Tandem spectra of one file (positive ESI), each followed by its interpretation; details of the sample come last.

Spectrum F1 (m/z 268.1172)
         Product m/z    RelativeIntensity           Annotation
            109.0651                   36
            125.0894                   42
            126.0208                   25
            145.0962                   35
            162.0544                  144           C9H8NO2+
            164.0620                   26
            166.0448                   53
            180.0651                  282 C9H10NO3+ (C4H8O2 lost)
            183.1174                   24
            185.1303                   29
            190.0491                  281 C10H8NO3+ (C3H10O2 lost)
            191.0523                   23
            208.0587                  999 C10H10NO4+ (C3H8O lost)
            209.0622                  144
            210.0663                   30
            222.1182                   35
            241.0800                   25
            250.1069                  150 C13H16NO4+ (H2O lost)
Identity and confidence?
Ion C13H18NO5+, likely [M+H]+ of C13H17NO5; structure open. RT = 253 s

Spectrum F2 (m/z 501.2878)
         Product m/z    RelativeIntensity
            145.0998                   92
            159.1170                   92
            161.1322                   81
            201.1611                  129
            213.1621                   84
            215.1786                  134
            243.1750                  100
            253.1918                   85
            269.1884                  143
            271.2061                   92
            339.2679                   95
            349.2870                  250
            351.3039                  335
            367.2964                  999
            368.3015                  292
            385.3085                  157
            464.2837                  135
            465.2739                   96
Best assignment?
Composition C26H45O7S+; not identified further. Much of the strong signal is not assigned to this ion. RT = 305 s

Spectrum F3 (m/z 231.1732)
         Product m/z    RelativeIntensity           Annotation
            103.0533                  136              C8H7+
            105.0677                  999
            107.0825                  275
            117.0690                  150              C9H9+
            119.0833                  111
            121.0642                  119             C8H9O+
            128.0618                  129            C10H8+•
            131.0844                  172            C10H11+
            133.0588                   97
            133.1002                  359 C10H13+ (C6H10O lost)
            142.0788                   97
            143.0821                  156
            145.0647                  264 C10H9O+ (C6H14 lost)
            146.0686                  174
            147.0805                  115 C10H11O+ (C6H12 lost)
            160.0867                  190          C11H12O+•
            161.0944                  722 C11H13O+ (C5H10 lost)
            162.0962                  144
Which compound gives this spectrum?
Composition C16H23O+; not identified further. RT = 353 s

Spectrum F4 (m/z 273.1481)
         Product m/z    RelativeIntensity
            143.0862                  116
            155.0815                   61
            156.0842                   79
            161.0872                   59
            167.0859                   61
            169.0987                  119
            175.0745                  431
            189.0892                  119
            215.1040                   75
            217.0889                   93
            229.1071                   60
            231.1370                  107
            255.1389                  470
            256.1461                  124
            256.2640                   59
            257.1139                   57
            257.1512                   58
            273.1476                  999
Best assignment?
Tentative composition C17H21O3+. RT = 338 s

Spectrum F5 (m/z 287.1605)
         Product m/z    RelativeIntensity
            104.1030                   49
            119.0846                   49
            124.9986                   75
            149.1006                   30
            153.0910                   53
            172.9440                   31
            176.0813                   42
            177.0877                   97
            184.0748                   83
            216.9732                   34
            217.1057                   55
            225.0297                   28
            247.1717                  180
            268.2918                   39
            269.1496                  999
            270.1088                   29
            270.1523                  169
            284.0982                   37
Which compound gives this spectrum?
Losses from the precursor: H2O to 269.1496. Formula: undetermined. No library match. RT = 351 s

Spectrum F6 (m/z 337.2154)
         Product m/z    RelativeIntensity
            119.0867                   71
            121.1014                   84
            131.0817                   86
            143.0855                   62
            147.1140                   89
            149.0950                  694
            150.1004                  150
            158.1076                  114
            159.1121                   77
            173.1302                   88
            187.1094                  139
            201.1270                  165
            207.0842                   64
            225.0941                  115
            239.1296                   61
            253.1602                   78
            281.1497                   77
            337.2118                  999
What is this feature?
Small ions: 159.1121 C7H15N2O2+, 143.0855 C11H11+. Formula: undetermined. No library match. RT = 358 s

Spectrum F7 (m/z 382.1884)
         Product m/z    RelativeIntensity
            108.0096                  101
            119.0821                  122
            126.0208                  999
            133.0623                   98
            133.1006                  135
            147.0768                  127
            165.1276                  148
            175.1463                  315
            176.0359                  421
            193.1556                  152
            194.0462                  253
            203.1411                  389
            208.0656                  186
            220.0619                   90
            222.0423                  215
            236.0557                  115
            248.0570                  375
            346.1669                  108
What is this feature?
Losses from the precursor: 2 H2O to 346.1669. Small ions: 133.1006 C10H13+. Formula: undetermined. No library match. RT = 227 s

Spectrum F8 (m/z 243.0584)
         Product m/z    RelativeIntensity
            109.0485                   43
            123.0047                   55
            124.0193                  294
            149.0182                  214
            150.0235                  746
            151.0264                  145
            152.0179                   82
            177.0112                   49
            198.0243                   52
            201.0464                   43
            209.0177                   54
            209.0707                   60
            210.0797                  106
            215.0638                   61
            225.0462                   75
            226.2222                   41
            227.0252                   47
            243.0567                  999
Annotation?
Ion C13H11N2OS+, likely [M+H]+ of C13H10N2OS; structure open. RT = 282 s

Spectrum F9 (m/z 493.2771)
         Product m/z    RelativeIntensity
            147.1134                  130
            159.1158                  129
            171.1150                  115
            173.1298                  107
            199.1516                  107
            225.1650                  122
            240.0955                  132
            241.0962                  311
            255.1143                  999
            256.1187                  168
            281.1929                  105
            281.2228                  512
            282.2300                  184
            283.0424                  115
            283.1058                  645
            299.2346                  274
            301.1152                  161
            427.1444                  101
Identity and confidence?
Small ions: 171.1150 C13H15+, 159.1158 C12H15+. Formula: undetermined. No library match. RT = 208 s

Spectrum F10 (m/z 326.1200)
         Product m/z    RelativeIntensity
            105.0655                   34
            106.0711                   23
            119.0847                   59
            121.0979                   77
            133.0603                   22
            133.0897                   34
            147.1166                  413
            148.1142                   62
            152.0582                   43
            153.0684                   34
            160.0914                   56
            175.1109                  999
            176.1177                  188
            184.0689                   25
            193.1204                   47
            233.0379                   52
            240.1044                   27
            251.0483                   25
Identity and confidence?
Formula candidates: C19H20NO2S+ (63% of fragment height). If right, neutral C19H19NO2S, [M+H]+. Under C19H20NO2S+: fragments: 175.1109 C12H15O+, 147.1166 C11H15+, 119.0847 C9H11+. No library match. RT = 339 s

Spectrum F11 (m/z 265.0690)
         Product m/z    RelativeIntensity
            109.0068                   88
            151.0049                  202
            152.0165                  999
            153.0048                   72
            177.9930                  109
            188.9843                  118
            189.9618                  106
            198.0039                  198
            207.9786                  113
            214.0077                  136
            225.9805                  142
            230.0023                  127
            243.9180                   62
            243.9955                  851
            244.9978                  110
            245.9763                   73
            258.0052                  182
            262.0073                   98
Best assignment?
Composition C12H10N4NaO2+; not identified further. Another ion of the same compound would help confirm this. Much of the strong signal is not assigned to this ion. RT = 205 s

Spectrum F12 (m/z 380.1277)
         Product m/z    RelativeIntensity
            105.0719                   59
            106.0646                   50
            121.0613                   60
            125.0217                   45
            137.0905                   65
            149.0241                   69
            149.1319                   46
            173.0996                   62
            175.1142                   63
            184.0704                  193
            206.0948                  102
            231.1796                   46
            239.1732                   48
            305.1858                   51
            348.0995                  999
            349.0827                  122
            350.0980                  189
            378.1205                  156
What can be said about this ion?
Losses from the precursor: CH4O to 348.0995. Small ions: 106.0646 C7H8N+. Formula: undetermined. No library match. RT = 381 s

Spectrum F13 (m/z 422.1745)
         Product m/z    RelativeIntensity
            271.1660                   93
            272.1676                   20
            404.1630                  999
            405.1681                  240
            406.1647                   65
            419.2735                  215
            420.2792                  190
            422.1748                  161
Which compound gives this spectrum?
Losses from the precursor: H2O to 404.1630. Formula candidates: C20H28N3O5S+ (64% of fragment height). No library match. RT = 392 s

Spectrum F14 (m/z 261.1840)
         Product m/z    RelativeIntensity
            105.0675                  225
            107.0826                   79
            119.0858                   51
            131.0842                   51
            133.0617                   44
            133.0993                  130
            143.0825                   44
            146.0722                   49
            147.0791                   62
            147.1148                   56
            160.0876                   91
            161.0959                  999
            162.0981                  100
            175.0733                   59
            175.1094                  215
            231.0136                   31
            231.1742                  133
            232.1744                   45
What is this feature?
Small ions: 131.0842 C10H11+. Formula candidates: C17H25O2+ (33% of fragment height). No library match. RT = 402 s

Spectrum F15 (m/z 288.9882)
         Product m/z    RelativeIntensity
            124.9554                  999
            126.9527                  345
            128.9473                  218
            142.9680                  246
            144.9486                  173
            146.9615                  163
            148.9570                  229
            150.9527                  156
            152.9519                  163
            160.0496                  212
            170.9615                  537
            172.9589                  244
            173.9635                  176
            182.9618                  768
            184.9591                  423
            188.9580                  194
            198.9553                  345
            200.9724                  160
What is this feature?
Likely inorganic or metal-containing ion. RT = 19 s

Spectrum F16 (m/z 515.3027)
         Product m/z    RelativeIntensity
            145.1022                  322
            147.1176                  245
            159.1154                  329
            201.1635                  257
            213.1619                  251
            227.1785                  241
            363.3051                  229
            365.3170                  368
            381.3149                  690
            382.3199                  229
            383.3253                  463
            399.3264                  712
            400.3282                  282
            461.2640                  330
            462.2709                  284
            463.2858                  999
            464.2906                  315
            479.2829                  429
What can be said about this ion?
Composition C27H47O7S+; not identified further. A better scan would help confirm this. RT = 320 s

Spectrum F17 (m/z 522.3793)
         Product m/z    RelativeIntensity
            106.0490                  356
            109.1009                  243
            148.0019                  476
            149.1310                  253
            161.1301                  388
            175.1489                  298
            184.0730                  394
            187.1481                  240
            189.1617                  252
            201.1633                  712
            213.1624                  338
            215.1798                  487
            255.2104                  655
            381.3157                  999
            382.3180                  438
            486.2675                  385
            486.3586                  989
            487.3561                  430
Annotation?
Small ions: 149.1310 C11H17+, 109.1009 C8H13+, 106.0490 C3H8NO3+. Formula: undetermined. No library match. RT = 336 s

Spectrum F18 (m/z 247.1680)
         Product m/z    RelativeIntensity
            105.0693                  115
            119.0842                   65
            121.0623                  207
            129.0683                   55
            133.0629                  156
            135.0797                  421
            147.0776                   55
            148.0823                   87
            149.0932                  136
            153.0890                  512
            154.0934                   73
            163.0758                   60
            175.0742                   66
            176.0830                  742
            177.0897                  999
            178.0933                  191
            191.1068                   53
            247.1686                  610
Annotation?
Small ions: 135.0797 C9H11O+, 119.0842 C9H11+, 105.0693 C8H9+. Formula: undetermined. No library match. RT = 401 s

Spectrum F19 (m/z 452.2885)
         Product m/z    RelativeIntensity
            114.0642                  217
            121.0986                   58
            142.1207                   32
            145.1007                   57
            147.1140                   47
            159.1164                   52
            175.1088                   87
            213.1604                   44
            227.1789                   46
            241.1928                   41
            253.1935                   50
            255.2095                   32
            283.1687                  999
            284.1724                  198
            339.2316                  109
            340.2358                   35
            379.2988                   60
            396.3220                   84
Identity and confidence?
Small ions: 159.1164 C12H15+, 145.1007 C11H13+. Formula: undetermined. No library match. RT = 313 s

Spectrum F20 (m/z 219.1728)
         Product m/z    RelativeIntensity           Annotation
            105.0678                   66
            119.0811                   68
            121.1000                  121 C9H13+ (C6H10O lost)
            133.0732                   42
            133.0977                   95
            134.1012                   38
            145.0995                   64 C11H13+ (C4H10O lost)
            147.1143                   59
            161.0921                   70
            161.1292                  198
            170.1027                   48
            175.1439                   62
            185.1279                   42
            187.1094                   89
            188.1168                   98
            203.1417                  999 C14H19O+ (CH4 lost)
            204.1447                  167
            219.1740                  839 C15H23O+ (precursor)
Identity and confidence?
Tentative composition C15H23O+. RT = 384 s

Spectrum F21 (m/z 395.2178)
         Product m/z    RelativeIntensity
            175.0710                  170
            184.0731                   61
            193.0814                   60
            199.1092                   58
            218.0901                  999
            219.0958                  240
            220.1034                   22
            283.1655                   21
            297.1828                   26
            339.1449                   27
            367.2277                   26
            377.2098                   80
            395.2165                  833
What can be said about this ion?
Formula: undetermined. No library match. RT = 377 s

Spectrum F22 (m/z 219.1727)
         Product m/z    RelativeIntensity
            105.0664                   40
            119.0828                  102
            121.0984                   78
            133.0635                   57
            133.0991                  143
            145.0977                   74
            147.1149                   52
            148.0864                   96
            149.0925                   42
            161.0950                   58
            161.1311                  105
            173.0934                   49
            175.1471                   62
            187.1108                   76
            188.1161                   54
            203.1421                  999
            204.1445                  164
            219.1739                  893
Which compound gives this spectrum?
Small ions: 161.1311 C12H17+. Formula candidates: C15H23O+ (44% of fragment height). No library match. RT = 415 s

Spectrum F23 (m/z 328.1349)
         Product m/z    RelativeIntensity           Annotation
            105.0665                   35
            119.0831                  132
            121.0981                   29
            132.0887                   47
            135.0813                   62
            136.0191                  115
            137.0949                   97            C9H13O+
            147.1160                  165            C11H15+
            149.1335                   87
            175.1100                  389           C12H15O+
            176.1189                   32
            177.1266                  999           C12H17O+
            178.1317                  132
            191.0899                   43
            251.0516                   30
            310.0885                   42
            324.1091                   33
            326.1199                  142
What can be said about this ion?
Tentative composition C19H22NO2S+. RT = 383 s

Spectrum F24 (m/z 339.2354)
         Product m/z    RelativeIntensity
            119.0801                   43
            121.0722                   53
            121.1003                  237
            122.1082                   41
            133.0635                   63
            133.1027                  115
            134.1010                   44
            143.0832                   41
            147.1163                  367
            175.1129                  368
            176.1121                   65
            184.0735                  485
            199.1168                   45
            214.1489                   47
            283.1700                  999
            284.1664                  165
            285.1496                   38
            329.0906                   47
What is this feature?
Small ions: 147.1163 C11H15+, 121.1003 C9H13+. Formula: undetermined. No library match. RT = 338 s

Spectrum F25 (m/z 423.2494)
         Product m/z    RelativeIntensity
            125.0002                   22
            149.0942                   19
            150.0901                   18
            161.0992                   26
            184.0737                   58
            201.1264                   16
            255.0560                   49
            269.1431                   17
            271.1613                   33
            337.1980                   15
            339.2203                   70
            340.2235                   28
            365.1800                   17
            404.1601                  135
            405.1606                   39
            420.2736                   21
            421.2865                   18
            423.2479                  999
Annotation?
Formula: undetermined. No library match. RT = 398 s

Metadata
Source given for the study: animalia
Instrument: maXis
Preparation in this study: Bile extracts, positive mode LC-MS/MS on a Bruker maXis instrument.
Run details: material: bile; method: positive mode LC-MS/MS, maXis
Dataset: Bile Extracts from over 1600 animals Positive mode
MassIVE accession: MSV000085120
